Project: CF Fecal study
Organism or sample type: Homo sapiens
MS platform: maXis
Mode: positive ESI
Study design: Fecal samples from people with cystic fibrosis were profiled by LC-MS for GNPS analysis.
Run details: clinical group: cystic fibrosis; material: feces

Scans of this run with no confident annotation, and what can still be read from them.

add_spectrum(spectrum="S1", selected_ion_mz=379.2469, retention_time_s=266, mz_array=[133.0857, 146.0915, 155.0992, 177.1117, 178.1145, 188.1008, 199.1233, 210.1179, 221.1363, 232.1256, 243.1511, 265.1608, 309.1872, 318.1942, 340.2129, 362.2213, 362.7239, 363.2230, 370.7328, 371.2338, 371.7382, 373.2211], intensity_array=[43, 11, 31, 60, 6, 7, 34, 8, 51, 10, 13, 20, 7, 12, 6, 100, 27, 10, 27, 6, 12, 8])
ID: Neutral losses: NH3 to 362.2213. Low-mass fragments fit 146.0915 C5H12N3O2+.

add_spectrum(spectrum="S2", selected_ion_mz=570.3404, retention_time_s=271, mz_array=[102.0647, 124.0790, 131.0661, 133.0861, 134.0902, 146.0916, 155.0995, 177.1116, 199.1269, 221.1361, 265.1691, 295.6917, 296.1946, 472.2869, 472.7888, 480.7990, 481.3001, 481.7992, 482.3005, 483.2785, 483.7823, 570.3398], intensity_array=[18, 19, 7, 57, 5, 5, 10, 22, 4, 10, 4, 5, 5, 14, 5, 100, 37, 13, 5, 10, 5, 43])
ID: Low-mass fragments fit 146.0916 C5H12N3O2+.

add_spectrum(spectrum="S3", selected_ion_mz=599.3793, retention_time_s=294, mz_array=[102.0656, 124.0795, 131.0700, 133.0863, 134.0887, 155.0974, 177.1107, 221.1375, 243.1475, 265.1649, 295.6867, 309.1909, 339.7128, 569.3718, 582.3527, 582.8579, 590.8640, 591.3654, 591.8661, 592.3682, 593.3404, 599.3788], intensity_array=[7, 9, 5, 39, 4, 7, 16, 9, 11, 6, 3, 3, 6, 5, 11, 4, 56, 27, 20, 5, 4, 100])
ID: Neutral losses: NH3 to 582.3527. Low-mass fragments fit 102.0656 C3H8N3O+.

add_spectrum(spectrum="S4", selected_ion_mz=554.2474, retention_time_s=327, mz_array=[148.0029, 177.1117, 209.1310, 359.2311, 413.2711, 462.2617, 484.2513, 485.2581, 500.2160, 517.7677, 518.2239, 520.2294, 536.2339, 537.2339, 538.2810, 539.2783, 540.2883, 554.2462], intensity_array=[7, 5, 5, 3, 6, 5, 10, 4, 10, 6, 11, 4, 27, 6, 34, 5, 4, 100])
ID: Neutral losses: H2O to 536.2339, 2 H2O to 518.2239, 3 H2O to 500.2160.

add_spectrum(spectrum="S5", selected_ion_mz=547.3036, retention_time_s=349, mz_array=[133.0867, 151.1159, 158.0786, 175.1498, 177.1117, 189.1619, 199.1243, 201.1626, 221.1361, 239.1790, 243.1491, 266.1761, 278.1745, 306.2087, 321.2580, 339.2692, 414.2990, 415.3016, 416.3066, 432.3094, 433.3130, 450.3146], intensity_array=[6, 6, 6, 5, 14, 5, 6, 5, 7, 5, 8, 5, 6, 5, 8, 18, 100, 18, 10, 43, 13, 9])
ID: Assigned ions: 306.2087 C15H32NO3S+, 278.1745 C16H24NO3+, 243.1491 C15H19N2O+, 239.1790 C18H23+. Likely formula C26H43NO8S ([M+NH4]+, ion C26H47N2O8S+). Class: Steroids and steroid derivatives.
Chance of each structure for C26H43NO8S [M+NH4]+: CC(CCC(=O)NCC(=O)O)C1CCC2C3C(O)CC4CC(OS(=O)(=O)O)CCC4(C)C3CCC12C: 20%; glycochenodeoxycholic acid 7-sulfate, CC(CCC(=O)NCC(=O)O)C1CCC2C3C(OS(=O)(=O)O)CC4CC(O)CCC4(C)C3CCC12C: 7%; glycodeoxycholic acid 3-sulfate, CC(CCC(=O)NCC(=O)O)C1CCC2C3CCC4CC(OS(=O)(=O)O)CCC4(C)C3CC(O)C12C: 6%; something else: 67%

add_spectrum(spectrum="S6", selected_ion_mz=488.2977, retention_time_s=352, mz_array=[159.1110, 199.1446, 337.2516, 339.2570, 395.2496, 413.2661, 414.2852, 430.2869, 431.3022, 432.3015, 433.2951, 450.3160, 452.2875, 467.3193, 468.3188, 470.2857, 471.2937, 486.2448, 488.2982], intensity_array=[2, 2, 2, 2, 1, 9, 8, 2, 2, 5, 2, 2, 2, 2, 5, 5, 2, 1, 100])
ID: Neutral losses: H2O to 470.2857, C2H5NO2 to 413.2661. Assigned ions: 470.2857 C26H41NNaO5+, 433.2951 C26H41O5+, 414.2852 C22H40NO6+. Tentatively glycocholic acid, CC(CCC(=O)NCC(=O)O)C1CCC2C3C(O)CC4CC(O)CCC4(C)C3CC(O)C12C or a related isomer (C26H43NO6, [M+Na]+). Class: Steroids and steroid derivatives.
Chance of each structure for C26H43NO6 [M+Na]+: glycocholic acid, CC(CCC(=O)NCC(=O)O)C1CCC2C3C(O)CC4CC(O)CCC4(C)C3CC(O)C12C: 9%; CC(CCC(=O)NCC(=O)O)C1CCC2C3CC(O)C4CC(O)CCC4(C)C3CC(O)C12C: 7%; CC(CCC(=O)O)C1CCC2C3C(O)CC4CC(OC(=O)CN)CCC4(C)C3CC(O)C12C: 7%; glycohyocholic acid, CC(CCC(=O)NCC(=O)O)C1CCC2C3C(O)C(O)C4CC(O)CCC4(C)C3CCC12C: 3%; something else: 74%

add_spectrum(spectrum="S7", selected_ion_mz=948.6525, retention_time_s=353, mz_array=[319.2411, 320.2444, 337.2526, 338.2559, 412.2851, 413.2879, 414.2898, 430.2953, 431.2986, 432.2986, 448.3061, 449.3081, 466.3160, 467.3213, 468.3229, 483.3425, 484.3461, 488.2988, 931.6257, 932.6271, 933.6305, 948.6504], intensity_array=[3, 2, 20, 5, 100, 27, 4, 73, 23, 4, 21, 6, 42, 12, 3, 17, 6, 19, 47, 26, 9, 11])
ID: Neutral losses: NH3 to 931.6257. Tentatively glycocholic acid, CC(CCC(=O)NCC(=O)O)C1CCC2C3C(O)CC4CC(O)CCC4(C)C3CC(O)C12C or a related isomer (C26H43NO6, [2M+NH4]+). Class: Steroids and steroid derivatives. Another ion of the same compound would help confirm this.

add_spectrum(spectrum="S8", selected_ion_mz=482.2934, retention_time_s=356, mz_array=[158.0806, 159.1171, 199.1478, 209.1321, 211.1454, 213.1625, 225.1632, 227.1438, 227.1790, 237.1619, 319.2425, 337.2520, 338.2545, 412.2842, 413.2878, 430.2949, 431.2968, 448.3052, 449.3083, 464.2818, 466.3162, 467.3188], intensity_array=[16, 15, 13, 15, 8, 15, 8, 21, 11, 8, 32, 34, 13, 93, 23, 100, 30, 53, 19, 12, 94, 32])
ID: Neutral losses: H2O to 464.2818, H2S to 448.3052. Main product ions: 430.2949 C26H40NO4+, 412.2842 C26H38NO3+. Tentative composition C26H44NO5S+.
Chance of each structure for C26H43NO5S [M+H]+: CC(CCC(=O)NCC(=O)S)C1CCC2C3C(O)CC4CC(O)CCC4(C)C3CC(O)C12C: 8%; CC(CCC(=O)NCC(=O)O)C1CCC2C3C(O)CC4CC(S)CCC4(C)C3CC(O)C12C (in silico): 3%; something else: 89%

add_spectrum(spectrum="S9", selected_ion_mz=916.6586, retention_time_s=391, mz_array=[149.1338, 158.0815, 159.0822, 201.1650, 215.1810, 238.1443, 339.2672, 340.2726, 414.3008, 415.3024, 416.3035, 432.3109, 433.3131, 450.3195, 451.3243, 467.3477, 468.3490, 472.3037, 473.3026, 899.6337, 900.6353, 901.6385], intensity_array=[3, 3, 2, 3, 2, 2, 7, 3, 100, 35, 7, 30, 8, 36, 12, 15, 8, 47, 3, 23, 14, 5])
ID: Neutral losses: NH3 to 899.6337. Tentative composition C52H90N3O10+. Another ion of the same compound would help confirm this.

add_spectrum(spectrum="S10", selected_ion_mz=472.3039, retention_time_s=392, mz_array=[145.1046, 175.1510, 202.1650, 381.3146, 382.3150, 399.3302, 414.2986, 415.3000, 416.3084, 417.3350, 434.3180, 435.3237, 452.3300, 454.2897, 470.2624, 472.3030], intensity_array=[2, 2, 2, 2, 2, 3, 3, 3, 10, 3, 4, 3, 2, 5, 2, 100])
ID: The ion is C26H43NNaO5+. Another ion of the same compound would help confirm this.

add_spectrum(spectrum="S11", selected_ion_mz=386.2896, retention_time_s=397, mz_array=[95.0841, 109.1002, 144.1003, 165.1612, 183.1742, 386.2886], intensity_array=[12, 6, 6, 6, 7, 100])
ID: Fragments: 183.1742 C12H23O+, 109.1002 C8H13+. The ion is C21H40NO5+.

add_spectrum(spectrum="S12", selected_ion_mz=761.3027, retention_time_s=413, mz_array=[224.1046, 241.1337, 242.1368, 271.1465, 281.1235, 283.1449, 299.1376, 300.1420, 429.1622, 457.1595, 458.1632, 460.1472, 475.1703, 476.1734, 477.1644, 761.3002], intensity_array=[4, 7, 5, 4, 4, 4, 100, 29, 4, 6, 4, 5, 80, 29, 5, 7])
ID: Fragments: 477.1644 C26H25N2O7+, 475.1703 C23H27N2O9+, 457.1595 C23H25N2O8+, 299.1376 C17H19N2O3+, 271.1465 C21H19+, 241.1337 C15H17N2O+. Tentatively Bilirubin glucuronide, C=CC1=C(C)C(=Cc2[nH]c(Cc3[nH]c(C=C4NC(=O)C(C)=C4C=C)c(C)c3CCC(=O)O)c(CCC(=O)OC3OC(C(=O)O)C(O)C(O)C3O)c2C)NC1=O or a related isomer (C39H44N4O12, [M+H]+). Class: Tetrapyrroles and derivatives.
Chance of each structure for C39H44N4O12 [M+H]+: Bilirubin glucuronide, C=CC1=C(C)C(=Cc2[nH]c(Cc3[nH]c(C=C4NC(=O)C(C)=C4C=C)c(C)c3CCC(=O)O)c(CCC(=O)OC3OC(C(=O)O)C(O)C(O)C3O)c2C)NC1=O: 23%; mono(glucosyluronic acid)bilirubin, C=CC1=C(C)C(=Cc2[nH]c(Cc3[nH]c(C=C4NC(=O)C(C)=C4C=C)c(C)c3CCC(=O)OC3OC(C(=O)O)C(O)C(O)C3O)c(CCC(=O)O)c2C)NC1=O: 21%; C=CC1=C(C)C(=Cc2[nH]c(Cc3[nH]c(C=C4NC(=O)C(C)=C4C=C)c(C)c3CCC(=O)O)c(CCC(=O)OC3C(O)C(O)OC(C(=O)O)C3O)c2C)NC1=O: 3%; C=CC1=C(C)C(=Cc2[nH]c(Cc3[nH]c(C=C4NC(=O)C(C)=C4C=C)c(C)c3CCC(=O)O)c(CCC(=O)OC3C(O)OC(C(=O)O)C(O)C3O)c2C)NC1=O: 3%; something else: 50%

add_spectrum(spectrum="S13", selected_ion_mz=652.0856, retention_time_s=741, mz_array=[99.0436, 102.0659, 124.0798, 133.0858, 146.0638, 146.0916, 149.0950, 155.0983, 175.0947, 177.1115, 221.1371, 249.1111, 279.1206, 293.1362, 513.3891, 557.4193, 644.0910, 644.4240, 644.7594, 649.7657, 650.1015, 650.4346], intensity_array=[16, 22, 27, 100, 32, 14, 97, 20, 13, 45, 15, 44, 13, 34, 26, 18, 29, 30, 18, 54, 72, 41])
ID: Low-mass fragments fit 146.0916 C5H12N3O2+.

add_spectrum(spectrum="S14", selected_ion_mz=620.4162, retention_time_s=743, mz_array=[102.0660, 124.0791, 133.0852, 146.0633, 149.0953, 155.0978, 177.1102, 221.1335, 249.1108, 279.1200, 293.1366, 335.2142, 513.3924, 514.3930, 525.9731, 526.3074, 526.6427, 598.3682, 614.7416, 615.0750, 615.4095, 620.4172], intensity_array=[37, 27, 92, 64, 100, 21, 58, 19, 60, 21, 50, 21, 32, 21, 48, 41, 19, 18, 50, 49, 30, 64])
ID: No annotation.

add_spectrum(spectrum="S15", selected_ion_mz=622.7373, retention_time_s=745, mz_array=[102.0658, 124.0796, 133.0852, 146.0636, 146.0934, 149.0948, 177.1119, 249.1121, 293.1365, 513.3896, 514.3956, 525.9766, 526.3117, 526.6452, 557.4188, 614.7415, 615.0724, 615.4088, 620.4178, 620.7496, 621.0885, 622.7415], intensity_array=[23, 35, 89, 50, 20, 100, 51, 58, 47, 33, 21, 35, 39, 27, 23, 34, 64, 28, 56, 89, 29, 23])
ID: Low-mass fragments fit 102.0658 C3H8N3O+.

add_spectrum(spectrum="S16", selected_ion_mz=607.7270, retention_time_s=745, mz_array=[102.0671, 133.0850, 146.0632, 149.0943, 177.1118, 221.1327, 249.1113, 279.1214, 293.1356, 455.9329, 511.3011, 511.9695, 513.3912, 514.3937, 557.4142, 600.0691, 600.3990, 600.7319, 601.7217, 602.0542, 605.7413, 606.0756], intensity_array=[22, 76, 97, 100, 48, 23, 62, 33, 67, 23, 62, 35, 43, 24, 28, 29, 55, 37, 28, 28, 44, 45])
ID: Not annotated.

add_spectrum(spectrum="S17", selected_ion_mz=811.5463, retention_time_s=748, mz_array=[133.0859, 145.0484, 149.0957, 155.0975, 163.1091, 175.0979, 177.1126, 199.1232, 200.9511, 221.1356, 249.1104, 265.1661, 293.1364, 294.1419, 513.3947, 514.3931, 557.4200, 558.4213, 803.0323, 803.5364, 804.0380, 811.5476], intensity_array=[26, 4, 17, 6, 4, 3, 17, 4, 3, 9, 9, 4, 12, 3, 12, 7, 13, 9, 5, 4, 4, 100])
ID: Not annotated.

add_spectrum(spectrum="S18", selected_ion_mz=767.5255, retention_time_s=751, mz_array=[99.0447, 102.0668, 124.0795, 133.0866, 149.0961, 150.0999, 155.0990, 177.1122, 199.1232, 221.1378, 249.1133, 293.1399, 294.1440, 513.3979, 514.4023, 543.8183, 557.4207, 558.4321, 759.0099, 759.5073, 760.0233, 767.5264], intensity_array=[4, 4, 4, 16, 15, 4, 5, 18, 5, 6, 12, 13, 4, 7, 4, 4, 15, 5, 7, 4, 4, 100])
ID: Low-mass fragments fit 99.0447 C5H7O2+.

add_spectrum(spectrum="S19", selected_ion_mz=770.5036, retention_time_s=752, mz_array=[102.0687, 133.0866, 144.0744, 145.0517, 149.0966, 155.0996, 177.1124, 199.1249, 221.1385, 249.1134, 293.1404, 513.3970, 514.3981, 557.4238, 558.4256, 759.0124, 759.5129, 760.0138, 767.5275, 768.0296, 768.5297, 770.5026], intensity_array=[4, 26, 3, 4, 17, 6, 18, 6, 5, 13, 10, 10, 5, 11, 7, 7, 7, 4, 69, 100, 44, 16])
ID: Low-mass fragments fit 149.0966 C10H13O+.

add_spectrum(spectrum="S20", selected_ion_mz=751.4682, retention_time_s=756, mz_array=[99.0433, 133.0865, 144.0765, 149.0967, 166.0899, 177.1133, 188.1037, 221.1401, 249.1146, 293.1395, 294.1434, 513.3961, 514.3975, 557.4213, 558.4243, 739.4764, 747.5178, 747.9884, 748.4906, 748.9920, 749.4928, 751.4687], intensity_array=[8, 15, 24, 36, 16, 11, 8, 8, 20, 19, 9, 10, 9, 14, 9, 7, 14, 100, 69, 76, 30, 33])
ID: Low-mass fragments fit 149.0967 C10H13O+.

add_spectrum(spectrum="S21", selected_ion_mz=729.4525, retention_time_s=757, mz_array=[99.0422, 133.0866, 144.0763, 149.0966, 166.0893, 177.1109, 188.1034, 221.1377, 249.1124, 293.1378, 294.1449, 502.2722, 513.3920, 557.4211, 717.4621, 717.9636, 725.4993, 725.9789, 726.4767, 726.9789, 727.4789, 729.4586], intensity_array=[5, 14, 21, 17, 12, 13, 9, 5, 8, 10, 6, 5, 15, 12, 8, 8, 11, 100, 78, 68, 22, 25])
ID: Low-mass fragments fit 149.0966 C10H13O+, 144.0763 C5H10N3O2+.

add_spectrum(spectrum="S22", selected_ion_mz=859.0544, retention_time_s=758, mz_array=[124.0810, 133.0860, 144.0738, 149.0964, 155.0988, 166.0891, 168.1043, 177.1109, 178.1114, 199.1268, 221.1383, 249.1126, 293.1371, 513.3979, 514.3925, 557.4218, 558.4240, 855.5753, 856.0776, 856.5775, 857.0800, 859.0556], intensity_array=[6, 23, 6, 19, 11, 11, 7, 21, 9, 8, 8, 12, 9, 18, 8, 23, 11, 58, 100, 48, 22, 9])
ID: Low-mass fragments fit 149.0964 C10H13O+.
